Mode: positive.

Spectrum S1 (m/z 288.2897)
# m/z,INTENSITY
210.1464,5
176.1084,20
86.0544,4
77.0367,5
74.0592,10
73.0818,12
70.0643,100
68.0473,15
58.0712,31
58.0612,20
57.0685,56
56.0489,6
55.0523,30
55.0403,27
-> The ion is C17H38NO2+. This scan alone may not settle the call. (p = 0.98). RT 2.1 min.
Annotated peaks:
  74.0592 C3H8NO+
  70.0643 C4H8N+
  57.0685 C4H9+
  56.0489 C3H6N+

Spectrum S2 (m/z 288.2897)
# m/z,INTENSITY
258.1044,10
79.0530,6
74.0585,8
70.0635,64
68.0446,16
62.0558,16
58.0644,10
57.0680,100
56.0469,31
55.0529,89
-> The ion is C17H38NO2+. This scan alone may not settle the call. (p = 0.96). RT 2.1 min.
Possible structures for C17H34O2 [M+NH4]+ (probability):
  Methyl hexadecanoate, CCCCCCCCCCCCCCCC(=O)OC, p=30%
  Isopropyl myristate, CCCCCCCCCCCCCC(=O)OC(C)C, p=5%
  something else, p=65%
Annotated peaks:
  79.0530 C6H7+
  74.0585 C3H8NO+
  70.0635 C4H8N+
  58.0644 C3H8N+
  55.0529 C4H7+

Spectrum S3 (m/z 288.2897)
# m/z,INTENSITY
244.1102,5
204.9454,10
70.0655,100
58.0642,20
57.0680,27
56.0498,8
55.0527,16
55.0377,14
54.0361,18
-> Tentative composition C17H38NO2+. (p = 0.71). RT 2.1 min.
Possible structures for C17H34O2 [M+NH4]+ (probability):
  Isopropyl myristate, CCCCCCCCCCCCCC(=O)OC(C)C, p=14%
  Ethyl pentadecanoate, CCCCCCCCCCCCCCC(=O)OCC, p=3%
  something else, p=83%
Annotated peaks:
  70.0655 C4H8N+
  58.0642 C3H8N+
  56.0498 C3H6N+
  55.0527 C4H7+

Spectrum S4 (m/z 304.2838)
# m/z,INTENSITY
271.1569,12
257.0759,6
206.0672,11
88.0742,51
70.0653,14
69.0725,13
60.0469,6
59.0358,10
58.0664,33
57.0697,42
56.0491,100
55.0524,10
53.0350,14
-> Likely formula C17H37NO3 ([M+H]+, ion C17H38NO3+). (p = 0.74). RT 2.1 min.
Possible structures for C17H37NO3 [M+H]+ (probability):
  N,N-bis(2-hydroxyethyl)tridecan-1-amine oxide, CCCCCCCCCCCCC[N+]([O-])(CCO)CCO, p=12%
  CCCCCCCCCCCC[N+]([O-])(CCO)CCCO (in silico), p=3%
  something else, p=85%
Annotated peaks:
  88.0742 C4H10NO+
  70.0653 C4H8N+
  58.0664 C3H8N+
  57.0697 C4H9+
  56.0491 C3H6N+
  55.0524 C4H7+

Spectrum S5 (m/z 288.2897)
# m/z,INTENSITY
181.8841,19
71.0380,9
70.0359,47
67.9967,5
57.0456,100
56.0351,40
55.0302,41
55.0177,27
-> The ion is C17H38NO2+. This scan alone may not settle the call. Much of the strong signal is not assigned to this ion. RT 2.1 min.

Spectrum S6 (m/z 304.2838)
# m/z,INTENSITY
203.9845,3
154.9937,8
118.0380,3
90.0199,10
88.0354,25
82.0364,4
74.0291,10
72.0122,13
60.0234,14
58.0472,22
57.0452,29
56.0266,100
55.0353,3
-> The ion is C17H38NO3+. This scan alone may not settle the call. Much of the strong signal is not assigned to this ion. RT 2.1 min.

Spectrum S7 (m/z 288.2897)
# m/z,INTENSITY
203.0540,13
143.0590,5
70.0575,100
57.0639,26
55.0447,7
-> Tentative composition C17H38NO2+. Much of the strong signal is not assigned to this ion. RT 2.1 min.

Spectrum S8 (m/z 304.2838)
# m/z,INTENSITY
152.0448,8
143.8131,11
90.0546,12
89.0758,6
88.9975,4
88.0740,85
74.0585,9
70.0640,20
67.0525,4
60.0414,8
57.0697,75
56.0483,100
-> Likely formula C17H37NO3 ([M+H]+, ion C17H38NO3+). (p = 0.75). RT 2.1 min.
Possible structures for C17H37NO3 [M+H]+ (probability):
  N,N-bis(2-hydroxyethyl)tridecan-1-amine oxide, CCCCCCCCCCCCC[N+]([O-])(CCO)CCO, p=12%
  CCCCCCCCCCCC[N+]([O-])(CCO)CCCO (in silico), p=3%
  something else, p=85%
Annotated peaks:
  90.0546 C3H8NO2+
  88.0740 C4H10NO+
  74.0585 C3H8NO+
  70.0640 C4H8N+
  67.0525 C5H7+
  57.0697 C4H9+
  56.0483 C3H6N+

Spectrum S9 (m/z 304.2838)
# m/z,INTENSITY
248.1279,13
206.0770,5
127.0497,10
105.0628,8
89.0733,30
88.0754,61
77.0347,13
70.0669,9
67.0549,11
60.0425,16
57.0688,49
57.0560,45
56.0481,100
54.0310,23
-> Tentative composition C17H38NO3+. (p = 0.64). RT 2.2 min.
Possible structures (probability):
  8-hydroxyheptadecanoic acid, CCCCCCCCCC(O)CCCCCCC(=O)O as [M+NH4]+, p=8%
  3-[dodecyl(2-hydroxyethyl)amino]propane-1,2-diol, CCCCCCCCCCCCN(CCO)CC(O)CO as [M+H]+, p=5%
  9-hydroxyheptadecanoic acid, CCCCCCCCC(O)CCCCCCCC(=O)O as [M+NH4]+ (in silico), p=3%
  12-hydroxyheptadecanoic acid, CCCCCC(O)CCCCCCCCCCC(=O)O as [M+NH4]+, p=3%
  something else, p=81%
Annotated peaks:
  88.0754 C4H10NO+
  67.0549 C5H7+
  60.0425 C2H6NO+
  57.0688 C4H9+
  56.0481 C3H6N+

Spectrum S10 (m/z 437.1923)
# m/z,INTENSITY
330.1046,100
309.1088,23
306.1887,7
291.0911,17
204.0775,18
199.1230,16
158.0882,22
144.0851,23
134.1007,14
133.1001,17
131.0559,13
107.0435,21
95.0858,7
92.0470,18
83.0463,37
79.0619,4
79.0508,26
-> Tentative composition C24H30NaO6+. This scan alone may not settle the call. (p = 0.82). RT 2.2 min.
Possible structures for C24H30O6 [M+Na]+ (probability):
  Eplerenone, COC(=O)C1CC2=CC(=O)CCC2(C)C23OC2CC2(C)C(CCC24CCC(=O)O4)C13, p=24%
  something else, p=76%
Annotated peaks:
  133.1001 C10H13+
  95.0858 C7H11+
  83.0463 C3H8NaO+

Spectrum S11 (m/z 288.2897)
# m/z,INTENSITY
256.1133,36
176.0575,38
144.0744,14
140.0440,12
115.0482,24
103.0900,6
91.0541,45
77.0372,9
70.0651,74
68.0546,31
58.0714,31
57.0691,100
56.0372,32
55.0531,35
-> The ion is C17H38NO2+. RT 2.2 min.

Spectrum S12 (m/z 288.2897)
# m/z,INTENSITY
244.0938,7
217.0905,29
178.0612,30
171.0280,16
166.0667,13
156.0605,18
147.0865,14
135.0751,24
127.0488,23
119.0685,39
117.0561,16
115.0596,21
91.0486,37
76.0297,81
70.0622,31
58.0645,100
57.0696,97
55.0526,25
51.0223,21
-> Tentative composition C17H38NO2+. RT 2.2 min.

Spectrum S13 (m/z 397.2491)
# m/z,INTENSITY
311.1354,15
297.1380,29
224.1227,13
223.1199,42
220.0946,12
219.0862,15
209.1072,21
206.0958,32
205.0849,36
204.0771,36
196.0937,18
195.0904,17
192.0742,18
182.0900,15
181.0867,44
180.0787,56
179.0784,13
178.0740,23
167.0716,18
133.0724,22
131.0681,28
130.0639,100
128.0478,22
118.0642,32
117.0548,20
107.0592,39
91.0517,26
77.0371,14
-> Ranked ion formulas (unconfirmed): C24H33N2O3+ 0.09. RT 2.2 min.

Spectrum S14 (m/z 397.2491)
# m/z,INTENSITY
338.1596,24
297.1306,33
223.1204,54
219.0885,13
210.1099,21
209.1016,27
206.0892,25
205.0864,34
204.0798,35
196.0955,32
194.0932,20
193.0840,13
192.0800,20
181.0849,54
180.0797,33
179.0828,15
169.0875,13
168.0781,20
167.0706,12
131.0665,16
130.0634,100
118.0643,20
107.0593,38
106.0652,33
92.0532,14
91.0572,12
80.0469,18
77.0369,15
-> Fragments with one fitting formula: 106.0652 C7H8N+. RT 2.2 min.

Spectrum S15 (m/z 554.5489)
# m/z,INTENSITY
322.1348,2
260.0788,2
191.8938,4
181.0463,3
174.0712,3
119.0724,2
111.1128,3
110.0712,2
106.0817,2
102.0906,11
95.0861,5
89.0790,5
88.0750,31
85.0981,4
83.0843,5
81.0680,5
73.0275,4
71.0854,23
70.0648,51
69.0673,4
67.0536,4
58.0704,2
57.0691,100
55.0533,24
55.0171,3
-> Tentative composition C35H72NO3+. (p = 0.88). RT 2.3 min.
Annotated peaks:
  95.0861 C7H11+
  83.0843 C6H11+
  81.0680 C6H9+
  71.0854 C5H11+
  67.0536 C5H7+
  57.0691 C4H9+
  55.0533 C4H7+

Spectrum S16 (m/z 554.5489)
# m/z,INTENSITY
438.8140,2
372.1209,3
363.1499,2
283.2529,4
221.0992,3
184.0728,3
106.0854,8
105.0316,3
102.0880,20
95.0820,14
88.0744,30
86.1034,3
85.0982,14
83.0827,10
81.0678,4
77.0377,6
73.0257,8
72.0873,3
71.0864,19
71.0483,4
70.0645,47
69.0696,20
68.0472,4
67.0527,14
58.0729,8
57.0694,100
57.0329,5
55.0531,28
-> Tentative composition C35H72NO3+. (p = 0.88). RT 2.3 min.
Annotated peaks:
  77.0377 C6H5+
  71.0864 C5H11+
  69.0696 C5H9+
  67.0527 C5H7+
  57.0694 C4H9+
  57.0329 C3H5O+
  55.0531 C4H7+

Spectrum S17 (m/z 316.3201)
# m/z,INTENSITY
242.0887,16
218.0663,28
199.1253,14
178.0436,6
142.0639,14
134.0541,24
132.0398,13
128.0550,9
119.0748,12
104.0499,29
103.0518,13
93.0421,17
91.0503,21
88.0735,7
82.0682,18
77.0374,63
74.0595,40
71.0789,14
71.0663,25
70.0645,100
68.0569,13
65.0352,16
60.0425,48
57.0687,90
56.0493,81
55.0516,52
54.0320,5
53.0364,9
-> Tentative composition C19H42NO2+. RT 2.3 min.

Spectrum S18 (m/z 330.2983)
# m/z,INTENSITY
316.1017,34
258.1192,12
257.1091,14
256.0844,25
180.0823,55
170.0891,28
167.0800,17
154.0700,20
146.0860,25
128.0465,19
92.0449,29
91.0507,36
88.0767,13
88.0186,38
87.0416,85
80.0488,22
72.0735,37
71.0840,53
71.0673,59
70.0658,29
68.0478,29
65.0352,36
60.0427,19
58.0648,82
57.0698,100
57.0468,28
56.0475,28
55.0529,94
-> Tentative composition C19H40NO3+. RT 2.3 min.

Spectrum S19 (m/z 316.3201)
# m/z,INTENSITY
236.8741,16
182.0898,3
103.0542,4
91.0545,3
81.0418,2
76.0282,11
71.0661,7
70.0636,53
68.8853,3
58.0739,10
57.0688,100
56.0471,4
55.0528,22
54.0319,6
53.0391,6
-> [M+H]+ of C19H41NO2; a weak lead is 2-[2-hydroxyethyl(pentadecyl)amino]ethanol, CCCCCCCCCCCCCCCN(CCO)CCO or something close to it. Class: Organonitrogen compounds. (p = 0.53). RT 2.3 min.
Possible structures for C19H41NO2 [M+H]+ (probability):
  2-[2-hydroxyethyl(pentadecyl)amino]ethanol, CCCCCCCCCCCCCCCN(CCO)CCO, p=53%
  something else, p=47%
Annotated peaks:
  70.0636 C4H8N+
  57.0688 C4H9+
  55.0528 C4H7+
  53.0391 C4H5+

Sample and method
Sample origin: Antarctic bacteria
MS platform: Agilent QTOF
Sample metadata: medium: M2
Dataset: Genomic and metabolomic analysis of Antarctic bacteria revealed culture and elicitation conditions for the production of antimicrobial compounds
Keywords: Metabolome, Antarctic, Bacteria
MassIVE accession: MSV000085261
